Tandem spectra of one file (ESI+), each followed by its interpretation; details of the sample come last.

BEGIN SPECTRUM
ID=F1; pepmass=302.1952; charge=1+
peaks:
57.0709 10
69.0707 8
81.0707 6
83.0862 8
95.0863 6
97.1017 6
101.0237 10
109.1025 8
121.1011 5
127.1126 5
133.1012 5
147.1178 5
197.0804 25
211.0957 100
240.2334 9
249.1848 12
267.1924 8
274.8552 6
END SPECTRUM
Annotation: Ion C15H28NO5+, likely [M+NH4]+ of C15H24O5; structure open. Much of the strong signal is not assigned to this ion. Retention time: 14.4 min. Collision energy 30.

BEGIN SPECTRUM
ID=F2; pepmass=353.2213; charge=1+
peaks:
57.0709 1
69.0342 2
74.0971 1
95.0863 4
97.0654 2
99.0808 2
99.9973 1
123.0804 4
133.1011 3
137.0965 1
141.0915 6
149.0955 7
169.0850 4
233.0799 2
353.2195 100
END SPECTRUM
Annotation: Low-mass fragments fit 141.0915 C8H13O2+, 123.0804 C8H11O+, 95.0863 C7H11+. Retention time: 14.5 min. Collision energy 30.

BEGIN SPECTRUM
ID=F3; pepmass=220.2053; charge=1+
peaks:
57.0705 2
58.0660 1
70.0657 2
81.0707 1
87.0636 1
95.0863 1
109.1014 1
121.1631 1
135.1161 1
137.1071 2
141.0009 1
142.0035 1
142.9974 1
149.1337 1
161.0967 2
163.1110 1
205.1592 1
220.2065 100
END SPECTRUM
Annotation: Ion formula C15H26N+; adduct and structure open. Retention time: 14.5 min. Collision energy 30.

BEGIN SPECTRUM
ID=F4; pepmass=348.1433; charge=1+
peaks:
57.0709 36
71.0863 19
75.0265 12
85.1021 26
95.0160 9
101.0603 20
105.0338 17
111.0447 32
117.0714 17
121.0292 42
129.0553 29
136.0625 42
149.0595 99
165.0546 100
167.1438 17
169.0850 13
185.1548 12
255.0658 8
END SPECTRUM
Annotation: Ion C18H22NO6+, likely [M+NH4]+ of C18H18O6; structure open. Retention time: 14.5 min. Collision energy 30.

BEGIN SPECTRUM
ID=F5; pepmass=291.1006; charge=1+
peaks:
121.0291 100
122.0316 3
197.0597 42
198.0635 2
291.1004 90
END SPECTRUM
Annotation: Tentative formulas, best first: C14H16ClN4O+ 0.08. Retention time: 14.5 min. Collision energy 30.

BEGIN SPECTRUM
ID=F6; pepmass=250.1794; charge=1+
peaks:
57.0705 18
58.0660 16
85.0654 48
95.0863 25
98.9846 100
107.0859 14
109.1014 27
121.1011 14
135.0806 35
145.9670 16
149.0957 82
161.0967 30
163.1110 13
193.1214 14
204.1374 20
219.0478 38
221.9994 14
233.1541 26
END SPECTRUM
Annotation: Losses from the precursor: NH3 to 233.1541. Ion C15H24NO2+, likely [M+NH4]+ of C15H20O2; structure open. Retention time: 14.6 min. Collision energy 30.

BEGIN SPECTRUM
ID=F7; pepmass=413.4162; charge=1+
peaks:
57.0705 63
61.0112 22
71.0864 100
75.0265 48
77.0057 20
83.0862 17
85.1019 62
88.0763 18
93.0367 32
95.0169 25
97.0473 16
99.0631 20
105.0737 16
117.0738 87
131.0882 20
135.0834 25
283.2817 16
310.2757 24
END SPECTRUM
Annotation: Low-mass fragments fit 88.0763 C4H10NO+, 85.1019 C6H13+, 57.0705 C4H9+. Retention time: 14.4 min. Collision energy 30.

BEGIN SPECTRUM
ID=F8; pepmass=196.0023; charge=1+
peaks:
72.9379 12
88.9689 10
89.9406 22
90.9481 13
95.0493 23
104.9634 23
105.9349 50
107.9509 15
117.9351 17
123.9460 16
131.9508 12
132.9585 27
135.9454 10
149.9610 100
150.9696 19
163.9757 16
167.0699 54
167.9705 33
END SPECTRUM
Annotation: Likely inorganic or metal-containing ion. Retention time: 14.4 min. Collision energy 30.

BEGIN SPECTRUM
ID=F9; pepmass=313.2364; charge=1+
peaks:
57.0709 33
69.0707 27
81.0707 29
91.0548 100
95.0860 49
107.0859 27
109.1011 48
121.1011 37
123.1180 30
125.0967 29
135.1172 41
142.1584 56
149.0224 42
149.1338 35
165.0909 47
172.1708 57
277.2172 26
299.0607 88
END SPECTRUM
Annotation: Losses from the precursor: 2 H2O to 277.2172. Low-mass fragments fit 109.1011 C8H13+, 95.0860 C7H11+, 91.0548 C7H7+. Retention time: 14.5 min. Collision energy 30.

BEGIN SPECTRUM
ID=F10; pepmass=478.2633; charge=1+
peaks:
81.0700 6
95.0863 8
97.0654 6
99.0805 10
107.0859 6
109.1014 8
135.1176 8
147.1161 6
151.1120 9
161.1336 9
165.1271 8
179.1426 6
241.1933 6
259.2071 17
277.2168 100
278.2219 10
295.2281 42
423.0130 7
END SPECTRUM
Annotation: Low-mass fragments fit 151.1120 C10H15O+, 109.1014 C8H13+, 99.0805 C6H11O+. Retention time: 14.6 min. Collision energy 30.

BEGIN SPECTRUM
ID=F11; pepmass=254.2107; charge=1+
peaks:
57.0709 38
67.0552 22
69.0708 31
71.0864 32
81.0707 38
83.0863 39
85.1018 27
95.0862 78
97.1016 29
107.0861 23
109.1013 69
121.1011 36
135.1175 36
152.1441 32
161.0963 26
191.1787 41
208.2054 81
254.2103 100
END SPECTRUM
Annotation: Low-mass fragments fit 109.1013 C8H13+, 95.0862 C7H11+, 83.0863 C6H11+. Retention time: 14.5 min. Collision energy 30.

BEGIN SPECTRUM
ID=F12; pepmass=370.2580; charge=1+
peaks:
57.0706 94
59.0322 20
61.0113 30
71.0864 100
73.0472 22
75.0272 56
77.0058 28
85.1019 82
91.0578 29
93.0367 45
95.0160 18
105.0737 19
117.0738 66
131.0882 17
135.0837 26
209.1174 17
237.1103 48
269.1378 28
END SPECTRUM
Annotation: Ion formula C20H36NO5+; adduct and structure open. Much of the strong signal is not assigned to this ion. Retention time: 14.5 min. Collision energy 30.

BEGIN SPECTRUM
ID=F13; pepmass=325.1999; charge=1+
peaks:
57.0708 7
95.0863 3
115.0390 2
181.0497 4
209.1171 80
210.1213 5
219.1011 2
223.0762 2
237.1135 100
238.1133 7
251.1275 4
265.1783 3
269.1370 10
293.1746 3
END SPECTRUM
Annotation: Ion C18H29O5+, likely [M+H]+ of C18H28O5; structure open. Retention time: 14.5 min. Collision energy 30.

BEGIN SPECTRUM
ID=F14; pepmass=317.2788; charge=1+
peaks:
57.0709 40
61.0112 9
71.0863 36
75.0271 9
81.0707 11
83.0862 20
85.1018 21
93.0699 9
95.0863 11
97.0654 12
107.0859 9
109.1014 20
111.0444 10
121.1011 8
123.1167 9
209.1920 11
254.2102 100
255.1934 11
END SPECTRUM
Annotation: Low-mass fragments fit 109.1014 C8H13+, 85.1018 C6H13+, 83.0862 C6H11+. Retention time: 14.5 min. Collision energy 30.

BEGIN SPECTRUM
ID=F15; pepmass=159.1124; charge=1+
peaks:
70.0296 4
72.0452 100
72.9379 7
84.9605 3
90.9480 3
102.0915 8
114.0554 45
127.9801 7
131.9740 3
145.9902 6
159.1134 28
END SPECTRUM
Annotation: Losses from the precursor: C2H7N to 114.0554. Tentatively N,N-dimethylmorpholine-4-carboxamide, CN(C)C(=O)N1CCOCC1 (C7H14N2O2, [M+H]+). Retention time: 14.6 min. Collision energy 30.
Candidates for C7H14N2O2 [M+H]+, with the chance of each: N,N-dimethylmorpholine-4-carboxamide, CN(C)C(=O)N1CCOCC1, p=55%; other, p=45%

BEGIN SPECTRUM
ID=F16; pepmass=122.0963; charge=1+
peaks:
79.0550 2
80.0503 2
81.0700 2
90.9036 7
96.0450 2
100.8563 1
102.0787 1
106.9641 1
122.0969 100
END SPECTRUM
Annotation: Losses from the precursor: C3H6 to 80.0503. Ion formula C8H12N+; adduct and structure open. This scan alone may not settle the call. Retention time: 14.4 min. Collision energy 30.

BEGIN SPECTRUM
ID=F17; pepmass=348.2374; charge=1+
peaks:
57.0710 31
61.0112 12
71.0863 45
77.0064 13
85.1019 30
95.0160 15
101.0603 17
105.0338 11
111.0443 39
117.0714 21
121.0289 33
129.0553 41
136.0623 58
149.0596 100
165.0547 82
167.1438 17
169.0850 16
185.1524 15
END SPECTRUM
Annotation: Low-mass fragments fit 136.0623 C5H6N5+, 129.0553 C6H9O3+, 111.0443 C6H7O2+. Retention time: 14.5 min. Collision energy 30.

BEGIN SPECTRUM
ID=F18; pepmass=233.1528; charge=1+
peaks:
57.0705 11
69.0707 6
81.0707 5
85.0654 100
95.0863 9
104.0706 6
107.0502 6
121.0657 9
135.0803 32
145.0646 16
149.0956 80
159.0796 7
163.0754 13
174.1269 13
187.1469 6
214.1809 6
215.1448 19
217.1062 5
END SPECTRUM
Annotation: Losses from the precursor: H2O to 215.1448. Ion C15H21O2+, likely [M+H]+ of C15H20O2; structure open. Retention time: 14.6 min. Collision energy 30.

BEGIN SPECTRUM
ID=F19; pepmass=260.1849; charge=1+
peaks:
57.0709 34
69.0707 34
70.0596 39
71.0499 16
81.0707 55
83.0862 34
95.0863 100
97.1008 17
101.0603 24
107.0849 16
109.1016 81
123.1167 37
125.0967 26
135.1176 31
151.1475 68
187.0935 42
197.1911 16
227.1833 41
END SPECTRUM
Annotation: Ion C13H26NO4+, likely [M+NH4]+ of C13H22O4; structure open. Retention time: 14.5 min. Collision energy 30.

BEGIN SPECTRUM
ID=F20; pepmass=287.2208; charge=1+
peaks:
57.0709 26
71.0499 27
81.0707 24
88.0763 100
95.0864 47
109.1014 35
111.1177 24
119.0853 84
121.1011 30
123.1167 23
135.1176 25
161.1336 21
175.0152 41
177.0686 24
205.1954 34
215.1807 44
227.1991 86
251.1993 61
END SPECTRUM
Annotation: Ion C16H31O4+, likely [M+H]+ of C16H30O4; structure open. Retention time: 14.4 min. Collision energy 30.

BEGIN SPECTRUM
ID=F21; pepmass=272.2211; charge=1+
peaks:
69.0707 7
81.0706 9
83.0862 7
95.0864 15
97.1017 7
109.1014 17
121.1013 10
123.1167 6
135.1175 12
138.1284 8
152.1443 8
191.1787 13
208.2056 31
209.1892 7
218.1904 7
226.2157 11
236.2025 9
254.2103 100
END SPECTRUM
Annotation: Losses from the precursor: CH2O2 + H2O to 208.2056. Ion formula C15H30NO3+; adduct and structure open. Retention time: 14.5 min. Collision energy 30.

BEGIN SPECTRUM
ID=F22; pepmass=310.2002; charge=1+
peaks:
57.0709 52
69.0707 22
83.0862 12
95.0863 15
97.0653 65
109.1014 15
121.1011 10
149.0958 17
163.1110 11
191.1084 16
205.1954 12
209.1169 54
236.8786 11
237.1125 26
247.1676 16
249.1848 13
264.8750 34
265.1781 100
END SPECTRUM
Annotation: Ion C17H28NO4+, likely [M+NH4]+ of C17H24O4; structure open. Retention time: 14.6 min. Collision energy 30.

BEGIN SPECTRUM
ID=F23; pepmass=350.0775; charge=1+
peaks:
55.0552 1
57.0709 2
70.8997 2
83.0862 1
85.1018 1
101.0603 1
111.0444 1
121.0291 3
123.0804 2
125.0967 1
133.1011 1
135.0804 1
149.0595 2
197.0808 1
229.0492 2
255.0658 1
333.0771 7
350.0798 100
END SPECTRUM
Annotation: Low-mass fragments fit 123.0804 C8H11O+, 101.0603 C5H9O2+, 83.0862 C6H11+. Retention time: 14.6 min. Collision energy 30.

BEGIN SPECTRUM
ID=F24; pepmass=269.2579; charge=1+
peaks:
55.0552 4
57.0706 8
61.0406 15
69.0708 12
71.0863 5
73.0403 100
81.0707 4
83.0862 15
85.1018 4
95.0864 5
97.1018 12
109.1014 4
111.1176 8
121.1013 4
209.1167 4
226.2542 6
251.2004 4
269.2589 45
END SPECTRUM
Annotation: Ion C16H33N2O+, likely [M+H]+ of C16H32N2O; structure open. Retention time: 14.5 min. Collision energy 30.

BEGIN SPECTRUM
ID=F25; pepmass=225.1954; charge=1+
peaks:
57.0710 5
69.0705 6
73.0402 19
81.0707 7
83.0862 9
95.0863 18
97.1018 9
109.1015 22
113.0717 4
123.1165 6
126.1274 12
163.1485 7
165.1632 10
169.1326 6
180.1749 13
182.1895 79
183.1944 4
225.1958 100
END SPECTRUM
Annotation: Losses from the precursor: CH3NO to 180.1749. Ion formula probably C13H25N2O+. The call may need more than this one scan. Retention time: 14.5 min. Collision energy 30.

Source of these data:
Source: Homo sapiens
Mass spectrometer: Agilent 6545 QTOF
Material: breast cancer cells
Genotype: control (empty vector)
Strain: MDA-MB-231
Extract: 80% methanol
Sample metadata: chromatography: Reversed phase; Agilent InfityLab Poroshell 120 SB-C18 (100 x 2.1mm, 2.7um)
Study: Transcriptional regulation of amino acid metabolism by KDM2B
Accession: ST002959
